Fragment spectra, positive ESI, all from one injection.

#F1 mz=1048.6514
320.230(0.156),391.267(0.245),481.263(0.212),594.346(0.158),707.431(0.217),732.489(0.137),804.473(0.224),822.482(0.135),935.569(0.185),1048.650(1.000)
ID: Tentatively CC(C)CCCCCCCC(O)CC(=O)NC(CCC(=O)O)C(=O)NC(CC(C)C)C(=O)NC(CC(C)C)C(=O)NC(C(=O)NC(CC(=O)O)C(=O)NC(CC(C)C)C(=O)NC(CC(C)C)C(=O)O)C(C)C or a related isomer (C51H91N7O14, [M+Na]+). Confidence 0.54. Retention 5.9 min.
Structure candidates for C51H91N7O14 [M+Na]+, most likely first: CC(C)CCCCCCCC(O)CC(=O)NC(CCC(=O)O)C(=O)NC(CC(C)C)C(=O)NC(CC(C)C)C(=O)NC(C(=O)NC(CC(=O)O)C(=O)NC(CC(C)C)C(=O)NC(CC(C)C)C(=O)O)C(C)C, p=0.54; not listed, p=0.46

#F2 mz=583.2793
86.974(0.056),99.241(0.056),113.399(0.050),134.501(0.050),144.596(0.050),172.497(0.053),224.317(0.129),339.539(0.065),441.312(0.172),485.302(1.000) C31H42NaO3+ (H3PO4 lost)
ID: Tentatively Oxydifficidin, C=CC=C(C)CCC1CC=CC=C(C)C(OP(=O)(O)O)CCCC=CC=CC=CC(O)C(C)C(=C)CC(=O)O1 or a related isomer (C31H45O7P, [M+Na]+). Confidence 0.51. Retention 5.9 min.
Structure candidates for C31H45O7P [M+Na]+, most likely first: Oxydifficidin, C=CC=C(C)CCC1CC=CC=C(C)C(OP(=O)(O)O)CCCC=CC=CC=CC(O)C(C)C(=C)CC(=O)O1, p=0.35; C=CC=C(C)CCC1CC=CC=C(C)C(OP(=O)(O)O)CCC=CC=CC=CCC(O)C(C)C(=C)CC(=O)O1, p=0.05; not listed, p=0.60

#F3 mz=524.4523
57.070(0.139) C4H9+,69.071(0.051) C5H9+,74.097(1.000),220.986(0.291),234.050(0.058),293.279(0.073),381.470(0.059)
ID: Ion formula C28H62NO7+; adduct and structure open. This scan alone may not settle the call. Confidence 0.92. Retention 5.9 min.

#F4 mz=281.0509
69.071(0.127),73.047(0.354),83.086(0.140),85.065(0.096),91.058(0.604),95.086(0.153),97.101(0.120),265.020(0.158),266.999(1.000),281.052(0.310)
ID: Likely siloxane background ion. Confidence 0.95. Retention 5.9 min.

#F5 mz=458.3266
57.070(0.119) C4H9+,74.097(1.000) C4H12N+,218.870(0.063),218.896(0.264),303.315(0.049)
ID: Tentative composition C28H44NO4+. Another ion of the same compound would help confirm this. Confidence 0.66. Retention 6.0 min.

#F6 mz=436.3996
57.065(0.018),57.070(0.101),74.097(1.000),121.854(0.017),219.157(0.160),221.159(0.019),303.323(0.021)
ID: Fragments with one fitting formula: 74.097 C4H12N+, 57.070 C4H9+. Retention 6.0 min.

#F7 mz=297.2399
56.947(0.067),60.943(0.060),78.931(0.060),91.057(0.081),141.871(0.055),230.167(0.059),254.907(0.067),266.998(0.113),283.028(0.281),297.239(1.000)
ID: Likely siloxane background ion. This scan alone may not settle the call. Confidence 0.93. Retention 6.0 min.

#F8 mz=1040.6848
84.045(0.180) C4H6NO+,86.097(1.000) C5H12N+,102.055(0.375) C4H8NO2+,199.180(0.247) C11H23N2O+,226.216(0.231) C14H28NO+,227.175(0.265) C12H23N2O2+,328.248(0.177) C18H34NO4+,356.243(0.674) C19H34NO5+,441.270(0.148),469.327(0.347) C25H45N2O6+
ID: Tentatively CCCCCCCCCCCC(O)CC(=O)NC(CCC(=O)O)C(=O)NC(CC(C)C)C(=O)NC(CC(C)C)C(=O)NC(C(=O)NC(CC(=O)O)C(=O)NC(CC(C)C)C(=O)NC(CC(C)C)C(=O)O)C(C)C or a related isomer (C52H93N7O14, [M+H]+). Confidence 0.51. Retention 6.0 min.
Structure candidates for C52H93N7O14 [M+H]+, most likely first: CC(C)CCCCCCCCC(O)CC(=O)NC(CCC(=O)O)C(=O)NC(CC(C)C)C(=O)NC(CC(C)C)C(=O)NC(C(=O)NC(CC(=O)O)C(=O)NC(CC(C)C)C(=O)NC(CC(C)C)C(=O)O)C(C)C, p=0.14; Gageostatin A, CCC(C)CCCCCCCC(O)CC(=O)NC(CCC(=O)O)C(=O)NC(CC(C)C)C(=O)NC(CC(C)C)C(=O)NC(C(=O)NC(CC(=O)O)C(=O)NC(CC(C)C)C(=O)NC(CC(C)C)C(=O)O)C(C)C, p=0.08; CCCCCCCCCCCC(O)CC(=O)NC(CCC(=O)O)C(=O)NC(CC(C)C)C(=O)NC(CC(C)C)C(=O)NC(C(=O)NC(CC(=O)O)C(=O)NC(CC(C)C)C(=O)NC(CC(C)C)C(=O)O)C(C)C, p=0.07; not listed, p=0.71

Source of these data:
Listed for the study as a whole: Botrytis cinerea, Bacillus subtilis
Acquired on: Q Exactive HF
Preparation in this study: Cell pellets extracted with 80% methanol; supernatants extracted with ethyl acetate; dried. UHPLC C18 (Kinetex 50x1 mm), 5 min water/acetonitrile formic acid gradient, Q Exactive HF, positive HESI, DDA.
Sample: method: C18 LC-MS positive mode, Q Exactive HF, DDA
Study: Botrytis-Bacillus - Interaction
